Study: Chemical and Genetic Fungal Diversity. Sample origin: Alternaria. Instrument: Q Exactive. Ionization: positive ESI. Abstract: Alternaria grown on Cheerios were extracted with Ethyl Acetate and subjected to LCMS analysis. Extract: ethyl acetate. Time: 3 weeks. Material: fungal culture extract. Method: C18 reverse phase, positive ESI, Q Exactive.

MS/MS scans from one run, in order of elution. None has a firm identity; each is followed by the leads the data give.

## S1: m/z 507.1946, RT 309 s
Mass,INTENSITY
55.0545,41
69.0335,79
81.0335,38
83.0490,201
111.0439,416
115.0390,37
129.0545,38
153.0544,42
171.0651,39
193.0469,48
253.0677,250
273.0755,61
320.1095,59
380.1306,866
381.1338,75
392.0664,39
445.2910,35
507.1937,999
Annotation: Fragments with one fitting formula: 111.0439 C6H7O2+, 83.0490 C5H7O+, 69.0335 C4H5O+.

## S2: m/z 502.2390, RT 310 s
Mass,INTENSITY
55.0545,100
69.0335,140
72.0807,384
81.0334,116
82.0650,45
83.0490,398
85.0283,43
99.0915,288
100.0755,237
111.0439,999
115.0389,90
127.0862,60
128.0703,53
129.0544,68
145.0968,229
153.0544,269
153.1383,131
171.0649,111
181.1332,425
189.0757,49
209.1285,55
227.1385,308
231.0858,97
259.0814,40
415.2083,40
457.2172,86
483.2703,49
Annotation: Fragments with one fitting formula: 171.0649 C8H11O4+, 153.1383 C9H17N2+, 153.0544 C8H9O3+, 145.0968 C6H13N2O2+, 129.0544 C6H9O3+, 128.0703 C6H10NO2+, 127.0862 C6H11N2O+, 115.0389 C5H7O3+, 111.0439 C6H7O2+, 100.0755 C5H10NO+, 99.0915 C5H11N2+, 83.0490 C5H7O+, 81.0334 C5H5O+, 72.0807 C4H10N+, 69.0335 C4H5O+, 55.0545 C4H7+. Ranked ion formulas (unconfirmed): C22H36N3O10+ (score 0.23, explains 100%).

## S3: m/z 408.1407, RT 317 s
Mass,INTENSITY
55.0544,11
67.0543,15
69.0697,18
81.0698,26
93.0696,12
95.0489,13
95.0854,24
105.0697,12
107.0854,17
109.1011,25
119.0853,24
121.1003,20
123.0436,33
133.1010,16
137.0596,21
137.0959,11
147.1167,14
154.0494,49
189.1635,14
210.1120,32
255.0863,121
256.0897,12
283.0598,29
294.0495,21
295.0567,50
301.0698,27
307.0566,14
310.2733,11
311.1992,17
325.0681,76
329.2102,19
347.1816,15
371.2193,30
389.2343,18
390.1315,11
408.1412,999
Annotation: Fragments with one fitting formula: 154.0494 C7H8NO3+, 147.1167 C11H15+, 137.0959 C9H13O+, 137.0596 C8H9O2+, 133.1010 C10H13+, 123.0436 C7H7O2+, 119.0853 C9H11+, 109.1011 C8H13+, 107.0854 C8H11+, 105.0697 C8H9+, 95.0854 C7H11+, 95.0489 C6H7O+, 93.0696 C7H9+, 81.0698 C6H9+, 69.0697 C5H9+, 67.0543 C5H7+, 55.0544 C4H7+. Ranked ion formulas (unconfirmed): C21H23NNaO6+ (score 0.49, explains 83%).

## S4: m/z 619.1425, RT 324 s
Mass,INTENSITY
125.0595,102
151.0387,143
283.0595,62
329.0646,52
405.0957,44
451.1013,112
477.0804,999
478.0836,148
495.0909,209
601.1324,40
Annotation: Tentative composition C32H27O13+. This scan alone may not settle the call. Confidence 0.69.
Peaks:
- 125.0595 C7H9O2+
- 151.0387 C8H7O3+
- 283.0595 C16H11O5+
- 329.0646 C17H13O7+
- 405.0957 C23H17O7+
- 451.1013 C24H19O9+ (C8H8O4 lost)
- 477.0804 C25H17O10+ (C7H10O3 lost)
- 495.0909 C25H19O11+ (C7H8O2 lost)
- 601.1324 C32H25O12+ (H2O lost)

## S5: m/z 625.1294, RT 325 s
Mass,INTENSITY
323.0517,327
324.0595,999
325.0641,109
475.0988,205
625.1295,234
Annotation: Tentative composition C32H26NaO12+. This ion alone may not settle the call. Confidence 0.88.
Peaks:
- 323.0517 C16H12NaO6+
- 324.0595 C16H13NaO6+•
- 475.0988 C24H20NaO9+ (C8H6O3 lost)
- 625.1295 C32H26NaO12+ (precursor)

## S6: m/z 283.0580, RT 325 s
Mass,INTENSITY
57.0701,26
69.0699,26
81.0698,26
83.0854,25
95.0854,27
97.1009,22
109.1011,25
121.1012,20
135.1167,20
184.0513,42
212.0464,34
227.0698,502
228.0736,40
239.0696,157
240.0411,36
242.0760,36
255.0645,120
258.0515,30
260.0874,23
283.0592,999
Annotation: Losses from the precursor: CO2 to 239.0696. Fragments with one fitting formula: 95.0854 C7H11+, 81.0698 C6H9+, 69.0699 C5H9+, 57.0701 C4H9+.

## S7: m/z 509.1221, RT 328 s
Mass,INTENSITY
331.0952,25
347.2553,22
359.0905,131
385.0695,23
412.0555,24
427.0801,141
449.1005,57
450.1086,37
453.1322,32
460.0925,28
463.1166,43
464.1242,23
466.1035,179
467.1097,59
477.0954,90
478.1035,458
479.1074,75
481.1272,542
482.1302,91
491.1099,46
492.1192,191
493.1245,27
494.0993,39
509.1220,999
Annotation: Likely formula C30H20O8 ([M+H]+, ion C30H21O8+). Confidence 0.82.
Peaks:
- 331.0952 C21H15O4+ (C9H6O4 lost)
- 359.0905 C22H15O5+ (C8H6O3 lost)
- 385.0695 C23H13O6+ (C7H8O2 lost)
- 427.0801 C25H15O7+ (C5H6O lost)
- 449.1005 C28H17O6+ (C2H4O2 lost)
- 453.1322 C28H21O6+ (C2O2 lost)
- 463.1166 C29H19O6+ (CH2O2 lost)
- 466.1035 C28H18O7+•
- 477.0954 C29H17O7+ (CH4O lost)
- 478.1035 C29H18O7+•
- 481.1272 C29H21O7+ (CO lost)
- 492.1192 C30H20O7+•
- 509.1220 C30H21O8+ (precursor)

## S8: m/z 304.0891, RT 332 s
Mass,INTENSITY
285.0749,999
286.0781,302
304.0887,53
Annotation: Ion formula C16H15O6+; adduct and structure open. The selected precursor is its M+1 isotope peak. Confidence 0.94.

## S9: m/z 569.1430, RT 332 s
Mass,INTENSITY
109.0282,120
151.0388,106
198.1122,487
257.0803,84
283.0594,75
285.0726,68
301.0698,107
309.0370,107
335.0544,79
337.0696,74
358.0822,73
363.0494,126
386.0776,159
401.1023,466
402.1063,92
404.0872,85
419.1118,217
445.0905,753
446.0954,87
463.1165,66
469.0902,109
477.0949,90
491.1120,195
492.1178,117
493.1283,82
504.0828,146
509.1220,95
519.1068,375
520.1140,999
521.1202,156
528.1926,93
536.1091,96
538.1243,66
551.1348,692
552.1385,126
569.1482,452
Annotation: Likely formula C32H24O10 ([M+H]+, ion C32H25O10+). Confidence 0.84.
Peaks:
- 109.0282 C6H5O2+
- 151.0388 C8H7O3+
- 257.0803 C15H13O4+
- 283.0594 C16H11O5+
- 301.0698 C16H13O6+
- 335.0544 C19H11O6+
- 337.0696 C19H13O6+
- 363.0494 C20H11O7+
- 386.0776 C23H14O6+•
- 401.1023 C24H17O6+ (C8H8O4 lost)
- 419.1118 C24H19O7+ (C8H6O3 lost)
- 445.0905 C25H17O8+ (C7H8O2 lost)
- 463.1165 C29H19O6+ (C3H6O4 lost)
- 469.0902 C27H17O8+ (C5H8O2 lost)
- 477.0949 C29H17O7+ (C3H8O3 lost)
- 491.1120 C30H19O7+ (C2H6O3 lost)
- 493.1283 C30H21O7+ (C2H4O3 lost)
- 504.0828 C30H16O8+•
- 509.1220 C30H21O8+ (C2H4O2 lost)
- 519.1068 C31H19O8+ (CH6O2 lost)
- 520.1140 C31H20O8+•
- 569.1482 C32H25O10+ (precursor)

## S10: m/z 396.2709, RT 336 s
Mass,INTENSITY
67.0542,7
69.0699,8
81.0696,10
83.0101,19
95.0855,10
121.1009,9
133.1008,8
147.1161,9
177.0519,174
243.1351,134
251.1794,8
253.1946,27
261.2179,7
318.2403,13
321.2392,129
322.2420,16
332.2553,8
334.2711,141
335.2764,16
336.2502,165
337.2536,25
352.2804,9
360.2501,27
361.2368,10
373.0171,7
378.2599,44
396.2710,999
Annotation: Tentative composition C20H39NNaO5+. Confidence 0.51.
Peaks:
- 67.0542 C5H7+
- 69.0699 C5H9+
- 81.0696 C6H9+
- 83.0101 C2H4NaO2+
- 95.0855 C7H11+
- 133.1008 C10H13+
- 147.1161 C11H15+
- 253.1946 C19H25+ (CH14NNaO5 lost)
- 261.2179 C16H30NaO+ (C4H9NO4 lost)
- 318.2403 C18H33NNaO2+ (C2H6O3 lost)
- 321.2392 C18H34NaO3+ (C2H5NO2 lost)
- 332.2553 C19H35NNaO2+ (CH2O2 + H2O lost)
- 334.2711 C19H37NNaO2+ (CH2O3 lost)
- 336.2502 C18H35NNaO3+ (C2H4O2 lost)
- 352.2804 C19H39NNaO3+ (CO2 lost)
- 378.2599 C20H37NNaO4+ (H2O lost)
- 396.2710 C20H39NNaO5+ (precursor)

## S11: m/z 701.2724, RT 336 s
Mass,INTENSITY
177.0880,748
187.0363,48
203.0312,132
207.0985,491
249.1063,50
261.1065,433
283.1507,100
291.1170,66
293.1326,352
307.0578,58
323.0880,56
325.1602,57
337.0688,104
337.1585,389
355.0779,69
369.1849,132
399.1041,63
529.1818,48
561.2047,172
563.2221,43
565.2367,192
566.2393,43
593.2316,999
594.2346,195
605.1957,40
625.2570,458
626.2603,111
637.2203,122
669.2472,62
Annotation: Ranked ion formulas (unconfirmed): C42H36F3N4O3+ (score 0.34, explains 100%).

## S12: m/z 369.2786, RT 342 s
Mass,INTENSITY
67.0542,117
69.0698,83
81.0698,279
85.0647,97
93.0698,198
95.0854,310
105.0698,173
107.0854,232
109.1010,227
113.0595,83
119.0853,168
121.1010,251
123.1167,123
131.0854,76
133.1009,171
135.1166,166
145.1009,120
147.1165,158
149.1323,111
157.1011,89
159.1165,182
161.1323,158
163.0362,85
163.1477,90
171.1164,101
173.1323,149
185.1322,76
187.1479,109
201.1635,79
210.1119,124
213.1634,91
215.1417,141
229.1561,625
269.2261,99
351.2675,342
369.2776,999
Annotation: Ion formula C25H37O2+; adduct and structure open. Confidence 0.90.
Peaks:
- 67.0542 C5H7+
- 69.0698 C5H9+
- 81.0698 C6H9+
- 85.0647 C5H9O+
- 93.0698 C7H9+
- 95.0854 C7H11+
- 105.0698 C8H9+
- 107.0854 C8H11+
- 109.1010 C8H13+
- 113.0595 C6H9O2+
- 119.0853 C9H11+
- 123.1167 C9H15+
- 131.0854 C10H11+
- 133.1009 C10H13+
- 135.1166 C10H15+
- 145.1009 C11H13+
- 147.1165 C11H15+
- 149.1323 C11H17+
- 157.1011 C12H13+
- 159.1165 C12H15+
- 161.1323 C12H17+
- 163.1477 C12H19+
- 171.1164 C13H15+ (C12H22O2 lost)
- 173.1323 C13H17+ (C12H20O2 lost)
- 185.1322 C14H17+ (C11H20O2 lost)
- 187.1479 C14H19+ (C11H18O2 lost)
- 201.1635 C15H21+ (C10H16O2 lost)
- 213.1634 C16H21+ (C9H16O2 lost)
- 215.1417 C15H19O+ (C10H18O lost)
- 269.2261 C20H29+ (C5H8O2 lost)
- 351.2675 C25H35O+ (H2O lost)
- 369.2776 C25H37O2+ (precursor)

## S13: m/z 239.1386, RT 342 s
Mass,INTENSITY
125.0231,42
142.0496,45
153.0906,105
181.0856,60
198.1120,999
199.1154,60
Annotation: Tentative composition C12H19N2O3+. Confidence 0.87.
Peaks:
- 125.0231 C6H5O3+ (C6H14N2 lost)
- 142.0496 C6H8NO3+ (C6H11N lost)
- 153.0906 C9H13O2+ (C3H6N2O lost)
- 181.0856 C10H13O3+ (C2H6N2 lost)
- 198.1120 C10H16NO3+ (C2H3N lost)

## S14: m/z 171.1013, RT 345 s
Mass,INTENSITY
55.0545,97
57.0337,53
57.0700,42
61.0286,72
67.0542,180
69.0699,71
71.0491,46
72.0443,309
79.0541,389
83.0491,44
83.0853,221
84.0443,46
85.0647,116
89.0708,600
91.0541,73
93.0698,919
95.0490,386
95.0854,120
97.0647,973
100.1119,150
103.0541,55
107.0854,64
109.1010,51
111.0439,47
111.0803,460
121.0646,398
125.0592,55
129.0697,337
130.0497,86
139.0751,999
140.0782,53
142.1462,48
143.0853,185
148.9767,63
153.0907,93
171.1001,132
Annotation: Likely formula C9H14O3 ([M+H]+, ion C9H15O3+). Confidence 0.76.
Peaks:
- 55.0545 C4H7+ (C5H8O3 lost)
- 57.0337 C3H5O+ (C6H10O2 lost)
- 57.0700 C4H9+ (C5H6O3 lost)
- 61.0286 C2H5O2+ (C7H10O lost)
- 67.0542 C5H7+ (C4H8O3 lost)
- 69.0699 C5H9+ (C4H6O3 lost)
- 71.0491 C4H7O+ (C5H8O2 lost)
- 79.0541 C6H7+ (C3H8O3 lost)
- 83.0491 C5H7O+ (C4H8O2 lost)
- 83.0853 C6H11+ (C3H4O3 lost)
- 85.0647 C5H9O+ (C4H6O2 lost)
- 91.0541 C7H7+ (C2H8O3 lost)
- 93.0698 C7H9+ (C2H6O3 lost)
- 95.0490 C6H7O+ (C3H8O2 lost)
- 95.0854 C7H11+ (C2H4O3 lost)
- 97.0647 C6H9O+ (C3H6O2 lost)
- 103.0541 C8H7+ (CH8O3 lost)
- 107.0854 C8H11+ (CH2O2 + H2O lost)
- 109.1010 C8H13+ (CH2O3 lost)
- 111.0439 C6H7O2+ (C3H8O lost)
- 111.0803 C7H11O+ (C2H4O2 lost)
- 121.0646 C8H9O+ (CH6O2 lost)
- 125.0592 C7H9O2+ (C2H6O lost)
- 139.0751 C8H11O2+ (CH4O lost)
- 153.0907 C9H13O2+ (H2O lost)
- 171.1001 C9H15O3+ (precursor)

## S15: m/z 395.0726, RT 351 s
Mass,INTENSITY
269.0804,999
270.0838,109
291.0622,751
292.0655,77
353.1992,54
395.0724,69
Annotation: Likely formula C19H16O8 ([M+Na]+, ion C19H16NaO8+). Confidence 0.80.
Peaks:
- 269.0804 C16H13O4+ (C3H3NaO4 lost)
- 291.0622 C16H12NaO4+ (C3H4O4 lost)
- 395.0724 C19H16NaO8+ (precursor)

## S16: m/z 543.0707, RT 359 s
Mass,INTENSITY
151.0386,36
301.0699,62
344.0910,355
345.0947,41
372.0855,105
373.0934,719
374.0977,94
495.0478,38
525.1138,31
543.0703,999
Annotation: Ranked ion formulas (unconfirmed): C24H24KO10S+ (score 0.12, explains 84%).
